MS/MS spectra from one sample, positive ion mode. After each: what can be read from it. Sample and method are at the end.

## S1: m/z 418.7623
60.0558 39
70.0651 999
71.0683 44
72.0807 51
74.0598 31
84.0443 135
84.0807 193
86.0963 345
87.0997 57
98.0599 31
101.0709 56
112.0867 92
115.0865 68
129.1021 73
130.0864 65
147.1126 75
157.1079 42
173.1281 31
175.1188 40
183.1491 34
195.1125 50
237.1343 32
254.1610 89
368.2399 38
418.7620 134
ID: By mass alone: 147.1126 C6H15N2O2+, 130.0864 C6H12NO2+, 129.1021 C6H13N2O+, 115.0865 C5H11N2O+, 112.0867 C5H10N3+, 101.0709 C4H9N2O+, 86.0963 C5H12N+, 84.0807 C5H10N+, 84.0443 C4H6NO+, 72.0807 C4H10N+, 70.0651 C4H8N+. Possible markers: 86.0963 (leucine or isoleucine immonium), 84.0807 (lysine or pipecolate immonium), 70.0651 (proline immonium). Eluted at 3.0 min.

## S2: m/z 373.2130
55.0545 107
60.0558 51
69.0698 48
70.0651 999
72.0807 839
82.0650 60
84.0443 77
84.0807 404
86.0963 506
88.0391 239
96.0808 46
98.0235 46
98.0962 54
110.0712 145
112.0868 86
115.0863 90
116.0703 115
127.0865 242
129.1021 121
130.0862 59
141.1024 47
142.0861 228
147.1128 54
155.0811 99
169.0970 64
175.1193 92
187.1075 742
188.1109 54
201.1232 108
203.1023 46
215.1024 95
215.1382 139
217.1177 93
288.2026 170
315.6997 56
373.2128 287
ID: Possibly a dimer of the ion at 187.1075. By mass alone: 169.0970 C8H13N2O2+, 155.0811 C7H11N2O2+, 147.1128 C6H15N2O2+, 142.0861 C7H12NO2+, 130.0862 C6H12NO2+, 129.1021 C6H13N2O+, 127.0865 C6H11N2O+, 116.0703 C5H10NO2+, 115.0863 C5H11N2O+, 112.0868 C5H10N3+, 110.0712 C5H8N3+, 98.0962 C6H12N+, 88.0391 C3H6NO2+, 86.0963 C5H12N+, 84.0807 C5H10N+, 84.0443 C4H6NO+, 82.0650 C5H8N+, 72.0807 C4H10N+, 70.0651 C4H8N+, 55.0545 C4H7+. Possible markers: 86.0963 (leucine or isoleucine immonium), 84.0807 (lysine or pipecolate immonium), 70.0651 (proline immonium). Tentative formulas, best first: C21H29N2O4+ (score 0.09, explains 89%). Eluted at 3.0 min.

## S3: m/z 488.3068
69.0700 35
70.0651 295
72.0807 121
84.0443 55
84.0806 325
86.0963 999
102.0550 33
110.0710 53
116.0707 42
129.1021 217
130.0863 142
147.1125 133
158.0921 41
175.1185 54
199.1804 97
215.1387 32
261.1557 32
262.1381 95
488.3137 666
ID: By mass alone: 147.1125 C6H15N2O2+, 130.0863 C6H12NO2+, 129.1021 C6H13N2O+, 110.0710 C5H8N3+, 86.0963 C5H12N+, 84.0806 C5H10N+, 84.0443 C4H6NO+, 72.0807 C4H10N+, 70.0651 C4H8N+. Possible markers: 86.0963 (leucine or isoleucine immonium), 84.0806 (lysine or pipecolate immonium), 70.0651 (proline immonium). Tentative formulas, best first: C22H42N5O7+ (score 0.27, explains 95%). Eluted at 2.9 min.

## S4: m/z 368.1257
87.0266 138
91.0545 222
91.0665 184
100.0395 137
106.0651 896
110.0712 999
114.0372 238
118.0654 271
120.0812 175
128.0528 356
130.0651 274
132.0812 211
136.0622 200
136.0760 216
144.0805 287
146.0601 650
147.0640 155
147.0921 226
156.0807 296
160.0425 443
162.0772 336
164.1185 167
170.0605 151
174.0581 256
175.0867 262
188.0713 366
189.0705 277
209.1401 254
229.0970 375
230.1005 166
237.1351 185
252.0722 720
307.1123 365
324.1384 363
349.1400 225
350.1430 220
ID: By mass alone: 162.0772 C7H8N5+, 156.0807 C11H10N+, 147.0921 C9H11N2+, 144.0805 C10H10N+, 136.0760 C8H10NO+, 132.0812 C9H10N+, 130.0651 C9H8N+, 120.0812 C8H10N+, 118.0654 C8H8N+, 110.0712 C5H8N3+, 106.0651 C7H8N+, 100.0395 C4H6NO2+, 91.0545 C7H7+. Possible markers: 136.0760 (tyrosine immonium), 130.0651 (indole methylene), 120.0812 (phenylalanine immonium). Eluted at 2.6 min.

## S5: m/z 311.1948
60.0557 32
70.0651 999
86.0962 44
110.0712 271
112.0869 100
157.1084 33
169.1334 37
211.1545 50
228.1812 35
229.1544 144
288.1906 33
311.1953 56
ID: By mass alone: 112.0869 C5H10N3+, 110.0712 C5H8N3+, 70.0651 C4H8N+. Possible markers: 110.0712 (histidine immonium), 70.0651 (proline immonium). Eluted at 2.9 min.

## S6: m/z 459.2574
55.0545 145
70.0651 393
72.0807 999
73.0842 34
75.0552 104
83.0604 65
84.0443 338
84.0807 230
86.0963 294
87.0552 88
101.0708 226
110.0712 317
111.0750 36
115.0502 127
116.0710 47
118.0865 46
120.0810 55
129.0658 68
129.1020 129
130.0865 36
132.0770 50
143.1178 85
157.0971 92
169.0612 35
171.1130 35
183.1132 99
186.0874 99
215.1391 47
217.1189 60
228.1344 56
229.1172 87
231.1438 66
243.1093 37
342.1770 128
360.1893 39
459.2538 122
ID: Likely formula C19H34N6O7 ([M+H]+, ion C19H35N6O7+). Eluted at 3.0 min.
Candidates for C19H34N6O7 [M+H]+, with the chance of each: 20% CC(C)C(N)C(=O)NCC(=O)NCC(=O)NC(CCC(N)=O)C(=O)NC(C(=O)O)C(C)C (in silico); 80% other
Assigned peaks: m/z 459.2538 C19H35N6O7+ precursor; m/z 342.1770 C14H24N5O5+; m/z 229.1172 C10H17N2O4+; m/z 228.1344 C10H18N3O3+; m/z 215.1391 C10H19N2O3+; m/z 186.0874 C7H12N3O3+; m/z 183.1132 C9H15N2O2+; m/z 157.0971 C7H13N2O2+; m/z 143.1178 C7H15N2O+; m/z 132.0770 C4H10N3O2+; m/z 129.1020 C6H13N2O+; m/z 129.0658 C5H9N2O2+; m/z 120.0810 C8H10N+; m/z 118.0865 C5H12NO2+; m/z 116.0710 C5H10NO2+; m/z 115.0502 C4H7N2O2+; m/z 110.0712 C5H8N3+; m/z 101.0708 C4H9N2O+; m/z 87.0552 C3H7N2O+; m/z 86.0963 C5H12N+; m/z 84.0807 C5H10N+; m/z 84.0443 C4H6NO+; m/z 83.0604 C4H7N2+; m/z 75.0552 C2H7N2O+; m/z 72.0807 C4H10N+; m/z 70.0651 C4H8N+; m/z 55.0545 C4H7+

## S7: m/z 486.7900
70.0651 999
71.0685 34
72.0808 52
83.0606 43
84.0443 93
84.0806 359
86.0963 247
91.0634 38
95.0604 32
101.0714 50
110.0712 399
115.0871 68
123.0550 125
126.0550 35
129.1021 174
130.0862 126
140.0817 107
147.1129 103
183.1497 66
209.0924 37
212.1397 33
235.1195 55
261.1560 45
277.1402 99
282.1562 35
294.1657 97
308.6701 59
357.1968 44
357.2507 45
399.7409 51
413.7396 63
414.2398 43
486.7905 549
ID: By mass alone: 147.1129 C6H15N2O2+, 140.0817 C6H10N3O+, 130.0862 C6H12NO2+, 129.1021 C6H13N2O+, 123.0550 C6H7N2O+, 110.0712 C5H8N3+, 101.0714 C4H9N2O+, 86.0963 C5H12N+, 84.0806 C5H10N+, 84.0443 C4H6NO+, 72.0808 C4H10N+, 70.0651 C4H8N+. Possible markers: 110.0712 (histidine immonium), 86.0963 (leucine or isoleucine immonium), 84.0806 (lysine or pipecolate immonium). Eluted at 2.8 min.

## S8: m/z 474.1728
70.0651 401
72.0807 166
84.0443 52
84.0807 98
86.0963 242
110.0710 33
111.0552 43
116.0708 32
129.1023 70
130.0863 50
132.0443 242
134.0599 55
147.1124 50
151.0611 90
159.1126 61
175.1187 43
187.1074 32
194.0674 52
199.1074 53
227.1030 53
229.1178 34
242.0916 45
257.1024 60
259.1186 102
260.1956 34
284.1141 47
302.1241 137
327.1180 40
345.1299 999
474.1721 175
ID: Tentatively Folinic acid, Nc1nc(=O)c2c([nH]1)NCC(CNc1ccc(C(=O)NC(CCC(=O)O)C(=O)O)cc1)N2C=O (C20H23N7O7, [M+H]+). Eluted at 2.9 min.
Candidates for C20H23N7O7 [M+H]+, with the chance of each: 68% Folinic acid, Nc1nc(=O)c2c([nH]1)NCC(CNc1ccc(C(=O)NC(CCC(=O)O)C(=O)O)cc1)N2C=O; 32% other
Assigned peaks: m/z 474.1721 C20H24N7O7+ precursor; m/z 345.1299 C15H17N6O4+; m/z 327.1180 C14H19N2O7+; m/z 284.1141 C14H14N5O2+; m/z 259.1186 C13H15N4O2+; m/z 242.0916 C13H12N3O2+; m/z 199.1074 C9H15N2O3+; m/z 194.0674 C7H8N5O2+; m/z 175.1187 C6H15N4O2+; m/z 159.1126 C7H15N2O2+; m/z 151.0611 C6H7N4O+; m/z 147.1124 C6H15N2O2+; m/z 134.0599 C8H8NO+; m/z 132.0443 C8H6NO+; m/z 130.0863 C6H12NO2+; m/z 129.1023 C6H13N2O+; m/z 111.0552 C5H7N2O+; m/z 86.0963 C5H12N+; m/z 84.0807 C5H10N+; m/z 84.0443 C4H6NO+; m/z 72.0807 C4H10N+; m/z 70.0651 C4H8N+

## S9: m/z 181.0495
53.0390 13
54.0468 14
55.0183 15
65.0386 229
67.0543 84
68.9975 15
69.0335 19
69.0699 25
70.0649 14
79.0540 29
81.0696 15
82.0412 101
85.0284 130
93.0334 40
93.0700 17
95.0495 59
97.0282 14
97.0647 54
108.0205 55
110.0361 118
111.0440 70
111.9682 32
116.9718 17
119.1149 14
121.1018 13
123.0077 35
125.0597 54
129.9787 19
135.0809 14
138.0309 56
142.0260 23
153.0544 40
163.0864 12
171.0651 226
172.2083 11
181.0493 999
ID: Likely Syringic acid, COc1cc(C(=O)O)cc(OC)c1O (C9H10O5, [M+H-H2O]+). Likely class: Benzene and substituted derivatives. Eluted at 2.6 min.
Candidates for C9H10O5 [M+H-H2O]+, with the chance of each: 73% Syringic acid, COc1cc(C(=O)O)cc(OC)c1O; 5% 3-Hydroxy-4,5-dimethoxybenzoic acid, COc1cc(C(=O)O)cc(O)c1OC; 22% other
Assigned peaks: m/z 181.0493 C9H9O4+ precursor; m/z 153.0544 C8H9O3+; m/z 142.0260 C6H6O4+•; m/z 138.0309 C7H6O3+•; m/z 125.0597 C7H9O2+; m/z 111.0440 C6H7O2+; m/z 110.0361 C6H6O2+•; m/z 108.0205 C6H4O2+•; m/z 97.0647 C6H9O+; m/z 97.0282 C5H5O2+; m/z 95.0495 C6H7O+; m/z 93.0700 C7H9+; m/z 93.0334 C6H5O+; m/z 85.0284 C4H5O2+; m/z 81.0696 C6H9+; m/z 79.0540 C6H7+; m/z 69.0335 C4H5O+; m/z 68.9975 C3HO2+; m/z 67.0543 C5H7+; m/z 65.0386 C5H5+; m/z 55.0183 C3H3O+; m/z 53.0390 C4H5+

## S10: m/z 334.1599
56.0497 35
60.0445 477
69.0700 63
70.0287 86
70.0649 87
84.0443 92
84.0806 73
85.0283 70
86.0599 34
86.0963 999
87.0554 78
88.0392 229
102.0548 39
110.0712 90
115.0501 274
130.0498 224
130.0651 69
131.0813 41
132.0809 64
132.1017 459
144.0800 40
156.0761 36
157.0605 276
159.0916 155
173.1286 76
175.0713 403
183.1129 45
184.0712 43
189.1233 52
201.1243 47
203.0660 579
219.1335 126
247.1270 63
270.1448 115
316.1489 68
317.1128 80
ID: [M+H]+ of C13H23N3O7; a weak lead is Ser-Asp-Ile, CCC(C)C(NC(=O)C(CC(=O)O)NC(=O)C(N)CO)C(=O)O or something close to it. Likely class: Polypeptides. Eluted at 2.6 min.
Candidates for C13H23N3O7 [M+H]+, with the chance of each: 28% Ser-Asp-Ile, CCC(C)C(NC(=O)C(CC(=O)O)NC(=O)C(N)CO)C(=O)O; 7% Ser-Asp-Leu, CC(C)CC(NC(=O)C(CC(=O)O)NC(=O)C(N)CO)C(=O)O; 65% other
Assigned peaks: m/z 316.1489 C13H22N3O6+; m/z 270.1448 C12H20N3O4+; m/z 219.1335 C9H19N2O4+; m/z 203.0660 C7H11N2O5+; m/z 189.1233 C8H17N2O3+; m/z 184.0712 C7H10N3O3+; m/z 183.1129 C9H15N2O2+; m/z 175.0713 C6H11N2O4+; m/z 173.1286 C8H17N2O2+; m/z 159.0916 C10H11N2+; m/z 157.0605 C6H9N2O3+; m/z 144.0800 C10H10N+; m/z 132.1017 C6H14NO2+; m/z 132.0809 C9H10N+; m/z 131.0813 C5H11N2O2+; m/z 130.0651 C9H8N+; m/z 130.0498 C5H8NO3+; m/z 115.0501 C4H7N2O2+; m/z 110.0712 C5H8N3+; m/z 88.0392 C3H6NO2+; m/z 87.0554 C3H7N2O+; m/z 86.0963 C5H12N+; m/z 85.0283 C4H5O2+; m/z 84.0806 C5H10N+; m/z 84.0443 C4H6NO+; m/z 70.0649 C4H8N+; m/z 70.0287 C3H4NO+; m/z 69.0700 C5H9+; m/z 60.0445 C2H6NO+

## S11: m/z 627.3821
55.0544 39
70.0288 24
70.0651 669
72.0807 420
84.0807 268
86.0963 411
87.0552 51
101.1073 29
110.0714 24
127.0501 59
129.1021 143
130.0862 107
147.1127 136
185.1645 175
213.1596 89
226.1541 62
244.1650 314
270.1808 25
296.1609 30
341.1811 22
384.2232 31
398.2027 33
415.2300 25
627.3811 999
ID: Likely formula C28H50N8O8 ([M+H]+, ion C28H51N8O8+). Eluted at 3.0 min.
Assigned peaks: m/z 627.3811 C28H51N8O8+ precursor; m/z 398.2027 C17H28N5O6+; m/z 384.2232 C17H30N5O5+; m/z 244.1650 C11H22N3O3+; m/z 226.1541 C11H20N3O2+; m/z 213.1596 C11H21N2O2+; m/z 185.1645 C10H21N2O+; m/z 147.1127 C6H15N2O2+; m/z 130.0862 C6H12NO2+; m/z 129.1021 C6H13N2O+; m/z 127.0501 C5H7N2O2+; m/z 101.1073 C5H13N2+; m/z 87.0552 C3H7N2O+; m/z 86.0963 C5H12N+; m/z 84.0807 C5H10N+; m/z 72.0807 C4H10N+; m/z 70.0651 C4H8N+; m/z 55.0544 C4H7+

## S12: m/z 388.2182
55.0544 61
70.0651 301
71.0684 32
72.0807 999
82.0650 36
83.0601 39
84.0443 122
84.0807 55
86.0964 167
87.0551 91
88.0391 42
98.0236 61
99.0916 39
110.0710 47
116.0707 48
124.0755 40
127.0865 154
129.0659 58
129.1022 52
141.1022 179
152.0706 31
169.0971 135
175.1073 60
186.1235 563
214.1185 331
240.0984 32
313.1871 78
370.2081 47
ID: [M+H]+ of C16H29N5O6; a weak lead is Gln-Gln-Leu, CC(C)CC(NC(=O)C(CCC(N)=O)NC(=O)C(N)CCC(N)=O)C(=O)O or something close to it. A better scan would help confirm this. Eluted at 2.9 min.
Candidates for C16H29N5O6 [M+H]+, with the chance of each: 39% Gln-Gln-Leu, CC(C)CC(NC(=O)C(CCC(N)=O)NC(=O)C(N)CCC(N)=O)C(=O)O; 9% Gln-Gln-Ile, CCC(C)C(NC(=O)C(CCC(N)=O)NC(=O)C(N)CCC(N)=O)C(=O)O; 52% other
Assigned peaks: m/z 370.2081 C16H28N5O5+; m/z 313.1871 C14H25N4O4+; m/z 214.1185 C9H16N3O3+; m/z 186.1235 C8H16N3O2+; m/z 175.1073 C7H15N2O3+; m/z 169.0971 C8H13N2O2+; m/z 141.1022 C7H13N2O+; m/z 129.1022 C6H13N2O+; m/z 129.0659 C5H9N2O2+; m/z 127.0865 C6H11N2O+; m/z 116.0707 C5H10NO2+; m/z 110.0710 C5H8N3+; m/z 98.0236 C4H4NO2+; m/z 88.0391 C3H6NO2+; m/z 87.0551 C3H7N2O+; m/z 86.0964 C5H12N+; m/z 84.0807 C5H10N+; m/z 84.0443 C4H6NO+; m/z 72.0807 C4H10N+; m/z 70.0651 C4H8N+; m/z 55.0544 C4H7+

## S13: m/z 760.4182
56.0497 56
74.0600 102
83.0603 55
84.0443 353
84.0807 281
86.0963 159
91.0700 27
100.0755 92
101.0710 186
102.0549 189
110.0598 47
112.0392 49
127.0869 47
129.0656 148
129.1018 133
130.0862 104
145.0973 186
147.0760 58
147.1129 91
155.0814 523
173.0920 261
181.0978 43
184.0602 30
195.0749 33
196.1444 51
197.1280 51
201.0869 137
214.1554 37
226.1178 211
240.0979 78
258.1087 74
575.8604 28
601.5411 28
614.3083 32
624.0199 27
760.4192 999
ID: Likely formula C32H57N9O12 ([M+H]+, ion C32H58N9O12+). Likely class: Carboxylic acids and derivatives. Eluted at 2.8 min.
Assigned peaks: m/z 760.4192 C32H58N9O12+ precursor; m/z 614.3083 C21H44N9O12+; m/z 240.0979 C10H14N3O4+; m/z 226.1178 C10H16N3O3+; m/z 214.1554 C10H20N3O2+; m/z 201.0869 C8H13N2O4+; m/z 197.1280 C10H17N2O2+; m/z 196.1444 C10H18N3O+; m/z 184.0602 C8H10NO4+; m/z 181.0978 C9H13N2O2+; m/z 173.0920 C7H13N2O3+; m/z 155.0814 C7H11N2O2+; m/z 147.1129 C6H15N2O2+; m/z 147.0760 C5H11N2O3+; m/z 145.0973 C6H13N2O2+; m/z 130.0862 C6H12NO2+; m/z 129.1018 C6H13N2O+; m/z 129.0656 C5H9N2O2+; m/z 127.0869 C6H11N2O+; m/z 112.0392 C5H6NO2+; m/z 110.0598 C6H8NO+; m/z 102.0549 C4H8NO2+; m/z 101.0710 C4H9N2O+; m/z 100.0755 C5H10NO+; m/z 86.0963 C5H12N+; m/z 84.0807 C5H10N+; m/z 84.0443 C4H6NO+; m/z 83.0603 C4H7N2+; m/z 74.0600 C3H8NO+; m/z 56.0497 C3H6N+

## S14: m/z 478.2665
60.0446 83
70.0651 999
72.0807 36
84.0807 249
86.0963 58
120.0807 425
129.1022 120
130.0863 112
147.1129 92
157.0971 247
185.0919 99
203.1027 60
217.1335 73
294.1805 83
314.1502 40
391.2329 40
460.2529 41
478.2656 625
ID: By mass alone: 157.0971 C7H13N2O2+, 147.1129 C6H15N2O2+, 130.0863 C6H12NO2+, 129.1022 C6H13N2O+, 120.0807 C8H10N+, 86.0963 C5H12N+, 84.0807 C5H10N+, 70.0651 C4H8N+, 60.0446 C2H6NO+. Possible markers: 120.0807 (phenylalanine immonium), 84.0807 (lysine or pipecolate immonium), 70.0651 (proline immonium). Tentative formulas, best first: C23H36N5O6+ (score 0.10, explains 97%). Eluted at 2.9 min.

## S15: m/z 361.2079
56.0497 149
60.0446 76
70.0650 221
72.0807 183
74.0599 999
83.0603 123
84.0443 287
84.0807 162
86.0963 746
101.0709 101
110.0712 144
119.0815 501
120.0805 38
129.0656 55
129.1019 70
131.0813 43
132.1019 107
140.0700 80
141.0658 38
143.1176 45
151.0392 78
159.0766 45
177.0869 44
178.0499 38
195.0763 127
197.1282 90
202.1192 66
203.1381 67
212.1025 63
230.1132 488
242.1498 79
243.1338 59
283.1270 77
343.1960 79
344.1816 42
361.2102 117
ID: [M+H]+ of C15H28N4O6; a weak lead is Thr-Gln-Ile, CCC(C)C(NC(=O)C(CCC(N)=O)NC(=O)C(N)C(C)O)C(=O)O or something close to it. Eluted at 3.0 min.
Candidates for C15H28N4O6 [M+H]+, with the chance of each: 17% Thr-Gln-Leu, CC(C)CC(NC(=O)C(CCC(N)=O)NC(=O)C(N)C(C)O)C(=O)O; 9% Thr-Gln-Ile, CCC(C)C(NC(=O)C(CCC(N)=O)NC(=O)C(N)C(C)O)C(=O)O; 74% other
Assigned peaks: m/z 361.2102 C15H29N4O6+ precursor; m/z 344.1816 C15H26N3O6+; m/z 343.1960 C15H27N4O5+; m/z 243.1338 C11H19N2O4+; m/z 242.1498 C11H20N3O3+; m/z 230.1132 C9H16N3O4+; m/z 212.1025 C9H14N3O3+; m/z 203.1381 C9H19N2O3+; m/z 202.1192 C8H16N3O3+; m/z 197.1282 C10H17N2O2+; m/z 195.0763 C9H11N2O3+; m/z 177.0869 C6H13N2O4+; m/z 159.0766 C6H11N2O3+; m/z 151.0392 C8H7O3+; m/z 143.1176 C7H15N2O+; m/z 140.0700 C7H10NO2+; m/z 132.1019 C6H14NO2+; m/z 131.0813 C5H11N2O2+; m/z 129.1019 C6H13N2O+; m/z 129.0656 C5H9N2O2+; m/z 119.0815 C4H11N2O2+; m/z 110.0712 C5H8N3+; m/z 101.0709 C4H9N2O+; m/z 86.0963 C5H12N+; m/z 84.0807 C5H10N+; m/z 84.0443 C4H6NO+; m/z 83.0603 C4H7N2+; m/z 74.0599 C3H8NO+; m/z 72.0807 C4H10N+; m/z 70.0650 C4H8N+; m/z 60.0446 C2H6NO+; m/z 56.0497 C3H6N+

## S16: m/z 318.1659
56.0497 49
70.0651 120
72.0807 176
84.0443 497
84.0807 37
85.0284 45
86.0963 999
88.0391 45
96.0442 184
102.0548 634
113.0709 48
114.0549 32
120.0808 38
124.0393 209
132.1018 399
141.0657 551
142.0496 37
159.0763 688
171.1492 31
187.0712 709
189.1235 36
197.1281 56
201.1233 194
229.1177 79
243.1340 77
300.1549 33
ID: [M+H]+ of C13H23N3O6; a weak lead is Gly-Glu-Leu, CC(C)CC(NC(=O)C(CCC(=O)O)NC(=O)CN)C(=O)O or something close to it. Likely class: Carboxylic acids and derivatives. Eluted at 3.0 min.
Candidates for C13H23N3O6 [M+H]+, with the chance of each: 33% Gly-Glu-Leu, CC(C)CC(NC(=O)C(CCC(=O)O)NC(=O)CN)C(=O)O; 9% Gly-Glu-Ile, CCC(C)C(NC(=O)C(CCC(=O)O)NC(=O)CN)C(=O)O; 58% other
Assigned peaks: m/z 243.1340 C11H19N2O4+; m/z 229.1177 C10H17N2O4+; m/z 201.1233 C9H17N2O3+; m/z 197.1281 C10H17N2O2+; m/z 187.0712 C7H11N2O4+; m/z 159.0763 C6H11N2O3+; m/z 141.0657 C6H9N2O2+; m/z 132.1018 C6H14NO2+; m/z 124.0393 C6H6NO2+; m/z 113.0709 C5H9N2O+; m/z 102.0548 C4H8NO2+; m/z 96.0442 C5H6NO+; m/z 88.0391 C3H6NO2+; m/z 86.0963 C5H12N+; m/z 85.0284 C4H5O2+; m/z 84.0443 C4H6NO+; m/z 72.0807 C4H10N+; m/z 70.0651 C4H8N+; m/z 56.0497 C3H6N+

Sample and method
Organism: Mus musculus
Mass spectrometer: Q Exactive
Preparation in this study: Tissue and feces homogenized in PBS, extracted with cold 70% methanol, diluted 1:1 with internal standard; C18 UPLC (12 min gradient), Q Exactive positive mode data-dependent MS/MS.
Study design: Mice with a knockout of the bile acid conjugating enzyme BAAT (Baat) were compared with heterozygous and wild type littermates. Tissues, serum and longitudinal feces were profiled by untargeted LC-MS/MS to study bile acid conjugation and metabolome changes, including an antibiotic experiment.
Extract: 70% methanol
Material: cecum
Data set: BAAT knockout mouse metabolome
